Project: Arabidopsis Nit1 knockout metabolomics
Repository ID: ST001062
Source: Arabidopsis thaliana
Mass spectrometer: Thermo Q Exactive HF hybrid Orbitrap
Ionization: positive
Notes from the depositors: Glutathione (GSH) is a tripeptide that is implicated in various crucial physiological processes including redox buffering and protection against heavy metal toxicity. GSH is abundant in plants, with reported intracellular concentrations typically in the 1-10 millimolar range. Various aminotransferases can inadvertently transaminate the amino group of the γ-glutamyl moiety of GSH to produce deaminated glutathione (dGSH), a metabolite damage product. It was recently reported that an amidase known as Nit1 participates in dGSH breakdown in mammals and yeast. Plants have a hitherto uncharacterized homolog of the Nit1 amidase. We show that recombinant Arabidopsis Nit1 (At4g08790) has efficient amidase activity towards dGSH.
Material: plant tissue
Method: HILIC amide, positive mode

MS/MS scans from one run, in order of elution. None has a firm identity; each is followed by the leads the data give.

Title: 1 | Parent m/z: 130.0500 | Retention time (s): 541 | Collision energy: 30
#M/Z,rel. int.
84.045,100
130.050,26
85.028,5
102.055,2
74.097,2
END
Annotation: The ion is C5H8NO3+. Likely class: Carboxylic acids and derivatives. Estimated probability 1.00.
Ranked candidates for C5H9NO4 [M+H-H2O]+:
  glutamic acid, NC(CCC(=O)O)C(=O)O, p=0.30
  something else, p=0.70
Assigned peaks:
  130.050 C5H8NO3+ precursor
  85.028 C4H5O2+ loss of CH3NO
  84.045 C4H6NO+ loss of CH2O2

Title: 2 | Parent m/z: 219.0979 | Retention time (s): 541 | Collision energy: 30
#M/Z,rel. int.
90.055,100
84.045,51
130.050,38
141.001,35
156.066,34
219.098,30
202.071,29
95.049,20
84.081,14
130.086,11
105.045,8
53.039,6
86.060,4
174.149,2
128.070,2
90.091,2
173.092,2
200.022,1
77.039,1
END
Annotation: Likely gamma-glutamyl-beta-alanine, NC(CCC(=O)NCCC(=O)O)C(=O)O (C8H14N2O5, [M+H]+). Likely class: Carboxylic acids and derivatives. Estimated probability 0.77.
Ranked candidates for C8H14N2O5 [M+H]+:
  gamma-glutamyl-beta-alanine, NC(CCC(=O)NCCC(=O)O)C(=O)O, p=0.77
  CC(NC(=O)CCC(N)C(=O)O)C(=O)O, p=0.04
  something else, p=0.19
Assigned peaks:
  219.098 C8H15N2O5+ precursor
  202.071 C8H12NO5+ loss of NH3
  156.066 C7H10NO3+ loss of CH5NO2
  130.086 C6H12NO2+ loss of C2H3NO3
  130.050 C5H8NO3+ loss of C3H7NO2
  105.045 C6H5N2+
  95.049 C6H7O+
  90.055 C3H8NO2+
  86.060 C4H8NO+
  84.081 C5H10N+
  84.045 C4H6NO+
  53.039 C4H5+

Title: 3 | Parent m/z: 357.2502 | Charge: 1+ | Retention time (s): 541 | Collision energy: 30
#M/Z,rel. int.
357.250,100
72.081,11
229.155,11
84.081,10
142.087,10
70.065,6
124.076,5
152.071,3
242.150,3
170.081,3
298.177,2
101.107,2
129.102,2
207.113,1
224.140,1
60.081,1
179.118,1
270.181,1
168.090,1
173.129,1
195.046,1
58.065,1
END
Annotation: C17H33N4O4+; most likely C17H32N4O4 as [M+H]+. No structure assigned. This spectrum alone may not be enough to confirm it. Estimated probability 0.70.
Assigned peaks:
  357.250 C17H33N4O4+ precursor
  298.177 C14H24N3O4+ loss of C3H9N
  270.181 C13H24N3O3+ loss of C4H9NO
  242.150 C11H20N3O3+
  229.155 C11H21N2O3+
  224.140 C11H18N3O2+
  179.118 C10H15N2O+
  173.129 C8H17N2O2+
  170.081 C8H12NO3+
  152.071 C8H10NO2+
  142.087 C7H12NO2+
  129.102 C6H13N2O+
  124.076 C7H10NO+
  101.107 C5H13N2+
  84.081 C5H10N+
  72.081 C4H10N+
  70.065 C4H8N+
  60.081 C3H10N+
  58.065 C3H8N+

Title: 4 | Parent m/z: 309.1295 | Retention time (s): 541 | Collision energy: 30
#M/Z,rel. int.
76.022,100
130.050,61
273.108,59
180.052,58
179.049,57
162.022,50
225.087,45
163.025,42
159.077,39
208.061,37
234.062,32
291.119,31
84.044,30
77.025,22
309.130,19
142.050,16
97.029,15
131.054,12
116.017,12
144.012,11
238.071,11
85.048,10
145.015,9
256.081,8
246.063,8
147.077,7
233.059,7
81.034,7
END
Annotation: The ion is C11H21N2O8+. The spectrum may be mixed.

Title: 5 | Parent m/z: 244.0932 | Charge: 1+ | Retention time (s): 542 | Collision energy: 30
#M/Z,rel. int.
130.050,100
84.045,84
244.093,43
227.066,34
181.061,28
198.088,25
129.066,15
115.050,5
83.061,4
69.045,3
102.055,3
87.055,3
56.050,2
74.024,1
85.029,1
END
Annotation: Likely gamma-Glutamyl-beta-cyanoalanine, N#CCC(NC(=O)CCC(N)C(=O)O)C(=O)O (C9H13N3O5, [M+H]+). Estimated probability 0.74.
Ranked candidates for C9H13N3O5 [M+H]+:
  gamma-Glutamyl-beta-cyanoalanine, N#CCC(NC(=O)CCC(N)C(=O)O)C(=O)O, p=0.74
  something else, p=0.26
Assigned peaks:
  244.093 C9H14N3O5+ precursor
  227.066 C9H11N2O5+ loss of NH3
  198.088 C8H12N3O3+ loss of CH2O2
  181.061 C8H9N2O3+ loss of CH5NO2
  130.050 C5H8NO3+
  129.066 C5H9N2O2+
  115.050 C4H7N2O2+
  84.045 C4H6NO+

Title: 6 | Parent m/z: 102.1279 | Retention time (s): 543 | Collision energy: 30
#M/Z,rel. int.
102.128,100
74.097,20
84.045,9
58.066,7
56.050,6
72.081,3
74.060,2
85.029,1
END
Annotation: Likely Triethylamine, CCN(CC)CC (C6H15N, [M+H]+). Likely class: Organonitrogen compounds. Estimated probability 0.79.
Ranked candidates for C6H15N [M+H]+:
  Triethylamine, CCN(CC)CC, p=0.79
  something else, p=0.21
Assigned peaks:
  102.128 C6H16N+ precursor
  74.097 C4H12N+ loss of C2H4
  72.081 C4H10N+ loss of C2H6
  58.066 C3H8N+ loss of C3H8

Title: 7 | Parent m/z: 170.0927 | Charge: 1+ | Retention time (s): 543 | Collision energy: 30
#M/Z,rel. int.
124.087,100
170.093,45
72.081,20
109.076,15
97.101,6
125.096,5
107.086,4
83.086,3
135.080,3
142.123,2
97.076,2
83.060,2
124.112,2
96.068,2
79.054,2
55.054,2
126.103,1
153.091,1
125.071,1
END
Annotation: Likely 1-Methyl-L-histidine, Cn1cnc(CC(N)C(=O)O)c1 (C7H11N3O2, [M+H]+). Likely class: Carboxylic acids and derivatives. Estimated probability 0.77.
Ranked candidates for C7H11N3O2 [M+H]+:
  1-Methyl-L-histidine, Cn1cnc(CC(N)C(=O)O)c1, p=0.77
  3-methylhistidine, Cn1cncc1CC(N)C(=O)O, p=0.04
  something else, p=0.19
Assigned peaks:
  170.093 C7H12N3O2+ precursor
  124.087 C6H10N3+ loss of CH2O2
  109.076 C6H9N2+ loss of CH3NO2
  72.081 C4H10N+ loss of C3H2N2O2

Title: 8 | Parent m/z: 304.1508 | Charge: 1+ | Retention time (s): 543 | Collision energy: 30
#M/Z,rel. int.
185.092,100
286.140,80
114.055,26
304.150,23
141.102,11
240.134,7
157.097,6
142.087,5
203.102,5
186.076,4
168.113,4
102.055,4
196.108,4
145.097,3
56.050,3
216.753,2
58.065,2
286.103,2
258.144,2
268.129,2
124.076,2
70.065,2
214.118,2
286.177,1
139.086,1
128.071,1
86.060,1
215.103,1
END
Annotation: Likely Nicotianamine, NC(CCNC(CCN1CCC1C(=O)O)C(=O)O)C(=O)O (C12H21N3O6, [M+H]+). Likely class: Carboxylic acids and derivatives. Estimated probability 0.76.
Ranked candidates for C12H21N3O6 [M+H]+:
  Nicotianamine, NC(CCNC(CCN1CCC1C(=O)O)C(=O)O)C(=O)O, p=0.76
  something else, p=0.24
Assigned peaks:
  304.150 C12H22N3O6+ precursor
  286.140 C12H20N3O5+ loss of H2O
  240.134 C11H18N3O3+ loss of CH2O2 + H2O
  203.102 C8H15N2O4+
  186.076 C8H12NO4+
  185.092 C8H13N2O3+
  168.113 C8H14N3O+
  157.097 C7H13N2O2+
  142.087 C7H12NO2+
  141.102 C7H13N2O+
  114.055 C5H8NO2+

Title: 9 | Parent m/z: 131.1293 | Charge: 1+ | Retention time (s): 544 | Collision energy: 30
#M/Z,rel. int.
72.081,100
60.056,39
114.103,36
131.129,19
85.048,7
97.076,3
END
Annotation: Tentatively Agmatine, N=C(N)NCCCCN (C5H14N4, [M+H]+). Estimated probability 0.58.
Ranked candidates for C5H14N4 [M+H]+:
  Agmatine, N=C(N)NCCCCN, p=0.58
  something else, p=0.42
Assigned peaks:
  131.129 C5H15N4+ precursor
  114.103 C5H12N3+ loss of NH3
  72.081 C4H10N+ loss of CH5N3

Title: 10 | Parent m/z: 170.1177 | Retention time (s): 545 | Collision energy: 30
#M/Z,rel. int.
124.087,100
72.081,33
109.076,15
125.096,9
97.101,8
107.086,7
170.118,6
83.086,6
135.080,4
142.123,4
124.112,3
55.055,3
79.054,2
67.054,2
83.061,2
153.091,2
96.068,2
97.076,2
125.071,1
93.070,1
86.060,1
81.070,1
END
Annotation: Tentative composition C9H16NO2+. The spectrum may be mixed.

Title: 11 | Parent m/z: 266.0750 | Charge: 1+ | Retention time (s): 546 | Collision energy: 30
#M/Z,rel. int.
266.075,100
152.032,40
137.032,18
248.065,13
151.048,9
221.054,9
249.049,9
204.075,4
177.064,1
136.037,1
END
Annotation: Likely gamma-Glutamyl-beta-cyanoalanine, N#CCC(NC(=O)CCC(N)C(=O)O)C(=O)O (C9H13N3O5, [M+Na]+). Estimated probability 0.80.
Ranked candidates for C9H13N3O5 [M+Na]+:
  gamma-Glutamyl-beta-cyanoalanine, N#CCC(NC(=O)CCC(N)C(=O)O)C(=O)O, p=0.80
  something else, p=0.20
Assigned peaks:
  266.075 C9H13N3NaO5+ precursor
  249.049 C9H10N2NaO5+ loss of NH3
  248.065 C9H11N3NaO4+ loss of H2O
  221.054 C8H10N2NaO4+ loss of CH3NO
  204.075 C8H11N3NaO2+ loss of CH2O3
  152.032 C5H7NNaO3+
  151.048 C5H8N2NaO2+
  137.032 C4H6N2NaO2+

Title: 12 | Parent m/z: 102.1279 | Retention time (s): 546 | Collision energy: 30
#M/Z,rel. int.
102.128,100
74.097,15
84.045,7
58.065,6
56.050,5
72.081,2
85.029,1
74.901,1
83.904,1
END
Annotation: Likely Triethylamine, CCN(CC)CC (C6H15N, [M+H]+). Likely class: Organonitrogen compounds. Estimated probability 0.78.
Ranked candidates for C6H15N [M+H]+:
  Triethylamine, CCN(CC)CC, p=0.78
  something else, p=0.22
Assigned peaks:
  102.128 C6H16N+ precursor
  74.097 C4H12N+ loss of C2H4
  72.081 C4H10N+ loss of C2H6
  58.065 C3H8N+ loss of C3H8

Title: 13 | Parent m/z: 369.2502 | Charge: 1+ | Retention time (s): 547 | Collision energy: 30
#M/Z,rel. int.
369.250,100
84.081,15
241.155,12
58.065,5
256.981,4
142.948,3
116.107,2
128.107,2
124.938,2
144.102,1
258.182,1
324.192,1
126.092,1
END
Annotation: Tentative composition C18H33N4O4+. This scan alone may not settle the call. Estimated probability 0.80.
Assigned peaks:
  369.250 C18H33N4O4+ precursor
  324.192 C16H26N3O4+ loss of C2H7N
  258.182 C12H24N3O3+
  241.155 C12H21N2O3+
  144.102 C7H14NO2+
  128.107 C7H14NO+
  116.107 C6H14NO+
  84.081 C5H10N+
  58.065 C3H8N+

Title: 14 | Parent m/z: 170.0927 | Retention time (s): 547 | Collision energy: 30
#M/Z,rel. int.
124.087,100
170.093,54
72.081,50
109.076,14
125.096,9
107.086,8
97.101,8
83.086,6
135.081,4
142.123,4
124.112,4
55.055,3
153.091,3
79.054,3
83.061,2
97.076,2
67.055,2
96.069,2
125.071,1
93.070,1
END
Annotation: Likely 1-Methyl-L-histidine, Cn1cnc(CC(N)C(=O)O)c1 (C7H11N3O2, [M+H]+). Likely class: Carboxylic acids and derivatives. Estimated probability 0.75.
Ranked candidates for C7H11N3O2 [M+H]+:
  1-Methyl-L-histidine, Cn1cnc(CC(N)C(=O)O)c1, p=0.75
  3-methylhistidine, Cn1cncc1CC(N)C(=O)O, p=0.04
  something else, p=0.21
Assigned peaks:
  170.093 C7H12N3O2+ precursor
  124.087 C6H10N3+ loss of CH2O2
  109.076 C6H9N2+ loss of CH3NO2
  83.086 C6H11+ loss of CHN3O2
  72.081 C4H10N+ loss of C3H2N2O2

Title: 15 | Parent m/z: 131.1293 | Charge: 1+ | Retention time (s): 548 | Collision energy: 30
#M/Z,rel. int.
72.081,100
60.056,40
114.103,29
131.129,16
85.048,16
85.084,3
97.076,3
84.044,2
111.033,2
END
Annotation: [M+H]+ of C5H14N4; probably Agmatine, N=C(N)NCCCCN or a near isomer. Likely class: Organonitrogen compounds. Estimated probability 0.82.
Ranked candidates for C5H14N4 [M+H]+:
  Agmatine, N=C(N)NCCCCN, p=0.45
  something else, p=0.55
Assigned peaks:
  131.129 C5H15N4+ precursor
  114.103 C5H12N3+ loss of NH3
  72.081 C4H10N+ loss of CH5N3

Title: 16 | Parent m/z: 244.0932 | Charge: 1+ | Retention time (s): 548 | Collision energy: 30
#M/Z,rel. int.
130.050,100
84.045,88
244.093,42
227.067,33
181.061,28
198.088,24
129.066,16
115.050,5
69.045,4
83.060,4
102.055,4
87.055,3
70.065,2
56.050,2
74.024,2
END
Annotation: Likely gamma-Glutamyl-beta-cyanoalanine, N#CCC(NC(=O)CCC(N)C(=O)O)C(=O)O (C9H13N3O5, [M+H]+). Likely class: Carboxylic acids and derivatives. Estimated probability 0.74.
Ranked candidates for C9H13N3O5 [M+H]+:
  gamma-Glutamyl-beta-cyanoalanine, N#CCC(NC(=O)CCC(N)C(=O)O)C(=O)O, p=0.74
  something else, p=0.26
Assigned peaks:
  244.093 C9H14N3O5+ precursor
  227.067 C9H11N2O5+ loss of NH3
  198.088 C8H12N3O3+ loss of CH2O2
  181.061 C8H9N2O3+ loss of CH5NO2
  130.050 C5H8NO3+
  129.066 C5H9N2O2+
  115.050 C4H7N2O2+
  84.045 C4H6NO+

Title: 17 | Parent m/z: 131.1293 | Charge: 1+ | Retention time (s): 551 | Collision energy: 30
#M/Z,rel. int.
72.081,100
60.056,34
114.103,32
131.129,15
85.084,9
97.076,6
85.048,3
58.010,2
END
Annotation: Tentatively Agmatine, N=C(N)NCCCCN (C5H14N4, [M+H]+). Estimated probability 0.58.
Ranked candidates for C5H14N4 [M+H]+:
  Agmatine, N=C(N)NCCCCN, p=0.58
  something else, p=0.42
Assigned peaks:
  131.129 C5H15N4+ precursor
  114.103 C5H12N3+ loss of NH3
  72.081 C4H10N+ loss of CH5N3

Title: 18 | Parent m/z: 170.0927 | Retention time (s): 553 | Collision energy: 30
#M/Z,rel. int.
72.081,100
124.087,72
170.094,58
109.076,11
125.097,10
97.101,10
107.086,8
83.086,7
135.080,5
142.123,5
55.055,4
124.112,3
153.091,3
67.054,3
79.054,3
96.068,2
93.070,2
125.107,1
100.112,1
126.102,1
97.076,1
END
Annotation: Neutral losses: CH2O2 to 124.087. Ranked ion formulas (unconfirmed): C7H12N3O2+ (score 0.81, explains 64%). The first would be C7H11N3O2 as [M+H]+. Assuming C7H12N3O2+: main product ions: 124.087 C6H10N3+, 109.076 C6H9N2+, 83.086 C6H11+, 72.081 C4H10N+, 55.055 C4H7+. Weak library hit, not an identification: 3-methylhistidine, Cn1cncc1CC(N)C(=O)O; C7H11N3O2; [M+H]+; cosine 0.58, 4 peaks. The spectrum may be mixed.

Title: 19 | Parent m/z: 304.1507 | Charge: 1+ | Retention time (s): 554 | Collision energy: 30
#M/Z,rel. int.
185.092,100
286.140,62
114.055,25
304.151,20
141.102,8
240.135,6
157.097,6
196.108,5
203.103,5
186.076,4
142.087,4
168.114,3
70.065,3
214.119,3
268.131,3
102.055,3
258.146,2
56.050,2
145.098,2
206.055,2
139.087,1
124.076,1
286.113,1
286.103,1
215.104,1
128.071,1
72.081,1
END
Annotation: Likely Nicotianamine, NC(CCNC(CCN1CCC1C(=O)O)C(=O)O)C(=O)O (C12H21N3O6, [M+H]+). Likely class: Carboxylic acids and derivatives. Estimated probability 0.76.
Ranked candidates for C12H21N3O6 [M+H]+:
  Nicotianamine, NC(CCNC(CCN1CCC1C(=O)O)C(=O)O)C(=O)O, p=0.76
  something else, p=0.24
Assigned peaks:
  304.151 C12H22N3O6+ precursor
  286.140 C12H20N3O5+ loss of H2O
  240.135 C11H18N3O3+ loss of CH2O2 + H2O
  203.103 C8H15N2O4+
  196.108 C9H14N3O2+
  186.076 C8H12NO4+
  185.092 C8H13N2O3+
  157.097 C7H13N2O2+
  142.087 C7H12NO2+
  141.102 C7H13N2O+
  114.055 C5H8NO2+
